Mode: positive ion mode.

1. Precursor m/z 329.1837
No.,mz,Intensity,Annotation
1,55.055,5,C4H7+
2,70.065,19,C4H8N+
3,72.081,80,C4H10N+
4,82.065,5,C5H8N+
5,87.056,11,C3H7N2O+
6,96.081,5,C6H10N+
7,98.024,8,C4H4NO2+
8,99.092,4,C5H11N2+
9,116.071,55,C5H10NO2+
10,124.076,7,C7H10NO+
11,127.087,31,C6H11N2O+
12,141.103,31,C7H13N2O+
13,152.071,2,
14,169.098,22,C8H13N2O2+
15,186.125,100,C8H16N3O2+
16,214.120,53,C9H16N3O3+
Call: Tentatively Asn-Val-Pro, CC(C)C(NC(=O)C(N)CC(N)=O)C(=O)N1CCCC1C(=O)O or a related isomer (C14H24N4O5, [M+H]+). Likely class: Carboxylic acids and derivatives. Observed at 3.1 min.
Chance of each structure for C14H24N4O5 [M+H]+: Asn-Val-Pro, CC(C)C(NC(=O)C(N)CC(N)=O)C(=O)N1CCCC1C(=O)O, p=62% | not listed, p=38%

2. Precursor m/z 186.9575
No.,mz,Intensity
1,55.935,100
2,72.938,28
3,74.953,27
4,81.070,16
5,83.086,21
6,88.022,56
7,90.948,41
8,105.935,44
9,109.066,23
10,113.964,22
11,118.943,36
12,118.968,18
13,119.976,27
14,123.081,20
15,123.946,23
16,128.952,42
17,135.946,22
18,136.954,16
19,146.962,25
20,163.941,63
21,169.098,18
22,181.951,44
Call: Likely inorganic or metal-containing ion. Observed at 3.1 min.

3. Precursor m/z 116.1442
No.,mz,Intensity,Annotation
1,57.070,3,C4H9+ loss of C3H9N
2,60.045,1,
3,70.066,13,
4,72.081,3,C4H10N+ loss of C3H8
5,74.097,43,C4H12N+ loss of C3H6
6,74.938,1,
7,88.076,1,
8,98.097,2,
9,99.045,1,
10,116.144,100,C7H18N+ (precursor)
Call: C7H18N+; most likely C7H17N as [M+H]+. No structure assigned. Likely class: Organonitrogen compounds. Observed at 3.1 min.
Chance of each structure for C7H17N [M+H]+: Butylisopropylamine, CCCCNC(C)C, p=17% | methanidyl(dipropyl)azanium, [CH2-][NH+](CCC)CCC, p=3% | not listed, p=80%

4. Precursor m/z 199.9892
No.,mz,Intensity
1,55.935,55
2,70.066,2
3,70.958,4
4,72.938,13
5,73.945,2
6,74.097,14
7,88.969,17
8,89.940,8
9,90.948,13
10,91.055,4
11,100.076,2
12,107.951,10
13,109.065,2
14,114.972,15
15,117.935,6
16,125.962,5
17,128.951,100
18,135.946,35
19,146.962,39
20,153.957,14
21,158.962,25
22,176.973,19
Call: Likely inorganic or metal-containing ion. Observed at 3.1 min.

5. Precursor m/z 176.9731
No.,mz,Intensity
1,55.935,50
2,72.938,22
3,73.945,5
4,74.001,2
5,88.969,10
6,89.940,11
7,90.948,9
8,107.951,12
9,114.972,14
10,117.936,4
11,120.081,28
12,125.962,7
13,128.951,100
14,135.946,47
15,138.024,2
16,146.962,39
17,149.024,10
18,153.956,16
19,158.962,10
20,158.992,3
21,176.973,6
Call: Likely inorganic or metal-containing ion. Observed at 3.1 min.

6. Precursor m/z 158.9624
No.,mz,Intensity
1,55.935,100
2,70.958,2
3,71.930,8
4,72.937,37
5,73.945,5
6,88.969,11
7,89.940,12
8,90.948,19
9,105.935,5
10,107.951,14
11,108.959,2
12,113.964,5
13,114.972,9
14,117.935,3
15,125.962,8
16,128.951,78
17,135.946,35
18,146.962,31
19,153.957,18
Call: Likely inorganic or metal-containing ion. Observed at 3.2 min.

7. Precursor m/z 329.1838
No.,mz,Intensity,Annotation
1,55.055,6,C4H7+
2,70.066,26,C4H8N+
3,72.081,100,C4H10N+
4,82.065,6,C5H8N+
5,84.081,5,C5H10N+
6,86.097,4,C5H12N+
7,87.056,6,C3H7N2O+
8,98.024,10,C4H4NO2+
9,116.071,46,C5H10NO2+
10,124.076,7,C7H10NO+
11,127.087,32,C6H11N2O+
12,141.103,31,C7H13N2O+
13,169.098,19,C8H13N2O2+
14,186.125,99,C8H16N3O2+
15,214.120,49,C9H16N3O3+
16,219.878,6,
17,247.968,5,
Call: Tentatively Asn-Val-Pro, CC(C)C(NC(=O)C(N)CC(N)=O)C(=O)N1CCCC1C(=O)O or a related isomer (C14H24N4O5, [M+H]+). Likely class: Carboxylic acids and derivatives. Observed at 3.2 min.
Chance of each structure for C14H24N4O5 [M+H]+: Asn-Val-Pro, CC(C)C(NC(=O)C(N)CC(N)=O)C(=O)N1CCCC1C(=O)O, p=62% | not listed, p=38%

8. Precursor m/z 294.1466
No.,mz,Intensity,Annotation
1,56.050,6,C3H6N+
2,70.065,3,
3,81.070,2,
4,83.061,62,C4H7N2+
5,84.045,61,C4H6NO+
6,84.081,2,
7,86.097,3,
8,101.071,11,C4H9N2O+
9,120.081,100,C8H10N+
10,129.066,3,
11,166.087,35,C9H12NO2+
12,177.103,2,
13,186.092,5,C12H12NO+
14,230.129,5,C13H16N3O+ loss of CH2O2 + H2O
15,231.114,20,C13H15N2O2+ loss of CH5NO2
16,259.111,4,
17,276.135,63,C14H18N3O3+ loss of H2O
18,277.119,44,C14H17N2O4+ loss of NH3
19,294.146,4,C14H20N3O4+ (precursor)
Call: Tentatively Gln-Phe, NC(=O)CCC(N)C(=O)NC(Cc1ccccc1)C(=O)O or a related isomer (C14H19N3O4, [M+H]+). Likely class: Carboxylic acids and derivatives. Observed at 3.2 min.
Chance of each structure for C14H19N3O4 [M+H]+: Gln-Phe, NC(=O)CCC(N)C(=O)NC(Cc1ccccc1)C(=O)O, p=70% | not listed, p=30%

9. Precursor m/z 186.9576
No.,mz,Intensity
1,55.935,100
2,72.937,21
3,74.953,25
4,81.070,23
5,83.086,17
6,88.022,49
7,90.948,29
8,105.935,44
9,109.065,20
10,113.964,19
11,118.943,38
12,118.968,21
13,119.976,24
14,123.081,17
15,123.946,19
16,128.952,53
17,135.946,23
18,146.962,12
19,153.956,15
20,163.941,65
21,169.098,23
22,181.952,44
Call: Likely inorganic or metal-containing ion. Observed at 3.2 min.

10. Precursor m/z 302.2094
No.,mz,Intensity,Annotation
1,55.055,4,
2,69.070,6,C5H9+
3,72.081,53,C4H10N+
4,86.097,100,C5H12N+
5,185.166,44,C10H21N2O+
6,189.125,5,C8H17N2O3+
7,203.140,4,
8,213.161,30,C11H21N2O2+ loss of C3H7NO2
Call: Tentatively Ile-Val-Ala, CCC(C)C(N)C(=O)NC(C(=O)NC(C)C(=O)O)C(C)C or a related isomer (C14H27N3O4, [M+H]+). Likely class: Polypeptides. Observed at 3.2 min.
Chance of each structure for C14H27N3O4 [M+H]+: Ile-Val-Ala, CCC(C)C(N)C(=O)NC(C(=O)NC(C)C(=O)O)C(C)C, p=24% | Val-Ile-Ala, CCC(C)C(NC(=O)C(N)C(C)C)C(=O)NC(C)C(=O)O, p=4% | Leu-Val-Ala, CC(C)CC(N)C(=O)NC(C(=O)NC(C)C(=O)O)C(C)C, p=3% | not listed, p=69%

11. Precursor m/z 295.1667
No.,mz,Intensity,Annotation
1,69.070,7,C5H9+
2,84.045,18,C4H6NO+
3,84.081,3,
4,86.097,100,C5H12N+
5,107.050,2,
6,120.081,30,C8H10N+
7,136.076,5,C8H10NO+
8,165.056,3,
9,166.087,13,C9H12NO2+
10,182.082,7,C9H12NO3+
11,189.124,2,
12,231.114,9,C13H15N2O2+ loss of C2H8O2
13,277.118,12,
14,295.168,6,C15H23N2O4+ (precursor)
Call: Tentatively H-Leu-Tyr-OH, CC(C)CC(N)C(=O)NC(Cc1ccc(O)cc1)C(=O)O or a related isomer (C15H22N2O4, [M+H]+). Likely class: Carboxylic acids and derivatives. Observed at 3.2 min.
Chance of each structure for C15H22N2O4 [M+H]+: H-Leu-Tyr-OH, CC(C)CC(N)C(=O)NC(Cc1ccc(O)cc1)C(=O)O, p=56% | Ile-Tyr, CCC(C)C(N)C(=O)NC(Cc1ccc(O)cc1)C(=O)O, p=11% | not listed, p=33%

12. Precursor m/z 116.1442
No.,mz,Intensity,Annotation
1,57.070,2,C4H9+ loss of C3H9N
2,70.065,13,
3,72.081,2,
4,74.097,40,C4H12N+ loss of C3H6
5,74.938,1,
6,92.949,1,
7,98.097,2,
8,116.144,100,C7H18N+ (precursor)
Call: C7H18N+; most likely C7H17N as [M+H]+. No structure assigned. Likely class: Organonitrogen compounds. Observed at 3.2 min.
Chance of each structure for C7H17N [M+H]+: Butylisopropylamine, CCCCNC(C)C, p=17% | methanidyl(dipropyl)azanium, [CH2-][NH+](CCC)CCC, p=3% | not listed, p=80%

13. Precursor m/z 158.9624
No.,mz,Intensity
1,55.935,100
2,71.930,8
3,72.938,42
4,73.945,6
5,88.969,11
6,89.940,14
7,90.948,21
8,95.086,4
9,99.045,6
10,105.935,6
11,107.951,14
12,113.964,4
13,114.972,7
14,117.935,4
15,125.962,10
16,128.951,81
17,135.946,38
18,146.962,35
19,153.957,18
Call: Likely inorganic or metal-containing ion. Observed at 3.2 min.

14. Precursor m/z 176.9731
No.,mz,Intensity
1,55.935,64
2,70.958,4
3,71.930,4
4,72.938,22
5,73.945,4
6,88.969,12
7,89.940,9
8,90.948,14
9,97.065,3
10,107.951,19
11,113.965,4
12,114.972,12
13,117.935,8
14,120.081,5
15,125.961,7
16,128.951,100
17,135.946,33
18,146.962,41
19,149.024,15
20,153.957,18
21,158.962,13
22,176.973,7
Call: Likely inorganic or metal-containing ion. Observed at 3.2 min.

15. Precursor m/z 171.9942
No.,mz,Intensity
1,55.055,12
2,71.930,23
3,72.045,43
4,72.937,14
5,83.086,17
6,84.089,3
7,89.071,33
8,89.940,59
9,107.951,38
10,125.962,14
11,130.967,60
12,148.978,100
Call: Likely inorganic or metal-containing ion. Observed at 3.2 min.

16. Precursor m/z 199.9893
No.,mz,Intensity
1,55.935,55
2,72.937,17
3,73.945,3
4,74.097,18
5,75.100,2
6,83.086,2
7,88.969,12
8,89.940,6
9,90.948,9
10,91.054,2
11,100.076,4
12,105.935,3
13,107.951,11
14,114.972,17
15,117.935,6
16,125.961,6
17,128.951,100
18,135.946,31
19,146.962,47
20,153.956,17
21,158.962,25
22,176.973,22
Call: Likely inorganic or metal-containing ion. Observed at 3.3 min.

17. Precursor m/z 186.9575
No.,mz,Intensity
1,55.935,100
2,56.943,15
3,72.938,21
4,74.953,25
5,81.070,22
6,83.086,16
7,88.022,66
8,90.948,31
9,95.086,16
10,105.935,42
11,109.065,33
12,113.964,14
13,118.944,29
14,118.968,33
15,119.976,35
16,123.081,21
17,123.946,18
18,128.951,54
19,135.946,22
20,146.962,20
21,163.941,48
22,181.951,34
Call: Likely inorganic or metal-containing ion. Observed at 3.3 min.

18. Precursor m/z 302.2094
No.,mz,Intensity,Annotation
1,55.055,3,
2,69.070,3,
3,72.081,57,C4H10N+
4,86.097,100,C5H12N+
5,185.166,39,C10H21N2O+
6,189.124,5,C8H17N2O3+
7,199.181,5,C11H23N2O+
8,203.140,5,C9H19N2O3+ loss of C5H9NO
9,213.161,28,C11H21N2O2+ loss of C3H7NO2
Call: Tentatively Ile-Val-Ala, CCC(C)C(N)C(=O)NC(C(=O)NC(C)C(=O)O)C(C)C or a related isomer (C14H27N3O4, [M+H]+). Likely class: Polypeptides. Observed at 3.3 min.
Chance of each structure for C14H27N3O4 [M+H]+: Ile-Val-Ala, CCC(C)C(N)C(=O)NC(C(=O)NC(C)C(=O)O)C(C)C, p=24% | Val-Ile-Ala, CCC(C)C(NC(=O)C(N)C(C)C)C(=O)NC(C)C(=O)O, p=4% | Leu-Val-Ala, CC(C)CC(N)C(=O)NC(C(=O)NC(C)C(=O)O)C(C)C, p=3% | not listed, p=69%

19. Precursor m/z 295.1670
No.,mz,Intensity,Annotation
1,56.050,5,C3H6N+
2,84.045,58,C4H6NO+
3,84.081,3,
4,85.029,2,
5,86.097,77,C5H12N+
6,91.054,2,
7,102.056,7,C4H8NO2+
8,107.050,3,
9,120.081,100,C8H10N+
10,129.103,3,
11,136.077,10,C8H10NO+
12,149.060,2,
13,165.055,4,
14,166.087,43,C9H12NO2+
15,182.082,9,C9H12NO3+
16,186.093,4,C12H12NO+
17,189.124,3,
18,231.114,30,C13H15N2O2+ loss of C2H8O2
19,259.109,4,
20,277.089,2,
21,277.119,42,
22,295.166,6,C15H23N2O4+ (precursor)
Call: Tentatively H-Leu-Tyr-OH, CC(C)CC(N)C(=O)NC(Cc1ccc(O)cc1)C(=O)O or a related isomer (C15H22N2O4, [M+H]+). Likely class: Carboxylic acids and derivatives. Observed at 3.3 min.
Chance of each structure for C15H22N2O4 [M+H]+: H-Leu-Tyr-OH, CC(C)CC(N)C(=O)NC(Cc1ccc(O)cc1)C(=O)O, p=54% | Ile-Tyr, CCC(C)C(N)C(=O)NC(Cc1ccc(O)cc1)C(=O)O, p=11% | not listed, p=35%

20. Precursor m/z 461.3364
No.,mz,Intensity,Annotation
1,55.055,5,C4H7+
2,60.045,4,
3,63.024,4,
4,72.081,100,C4H10N+
5,86.097,89,C5H12N+
6,127.883,4,
7,132.102,8,C6H14NO2+
8,231.172,76,C11H23N2O3+
9,329.371,5,
Call: C22H45N4O6+; most likely C11H22N2O3 as [2M+H]+. No structure assigned. Likely class: Carboxylic acids and derivatives. This ion alone may not settle the call. Observed at 3.3 min.

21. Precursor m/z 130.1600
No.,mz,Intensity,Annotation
1,57.070,10,C4H9+ loss of C4H11N
2,67.055,1,
3,70.065,1,
4,71.930,5,
5,72.938,1,
6,74.024,10,
7,74.097,14,C4H12N+ loss of C4H8
8,77.999,1,
9,84.045,4,
10,84.081,3,
11,85.065,2,
12,86.097,2,C5H12N+ loss of C3H8
13,87.005,4,
14,88.113,43,C5H14N+ loss of C3H6
15,89.940,6,
16,97.008,1,
17,107.951,4,
18,113.964,2,
19,125.962,2,
20,130.160,100,C8H20N+ (precursor)
Call: The ion is C8H20N+. Likely class: Organonitrogen compounds. This scan alone may not settle the call. Observed at 3.3 min.

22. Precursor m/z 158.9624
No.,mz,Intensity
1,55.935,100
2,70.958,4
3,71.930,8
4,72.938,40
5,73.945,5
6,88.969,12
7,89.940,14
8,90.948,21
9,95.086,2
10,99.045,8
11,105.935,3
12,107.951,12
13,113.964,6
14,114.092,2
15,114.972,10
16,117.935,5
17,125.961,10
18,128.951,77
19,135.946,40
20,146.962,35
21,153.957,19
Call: Likely inorganic or metal-containing ion. Observed at 3.3 min.

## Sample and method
Organism: Mus musculus
MS platform: Q Exactive
Title: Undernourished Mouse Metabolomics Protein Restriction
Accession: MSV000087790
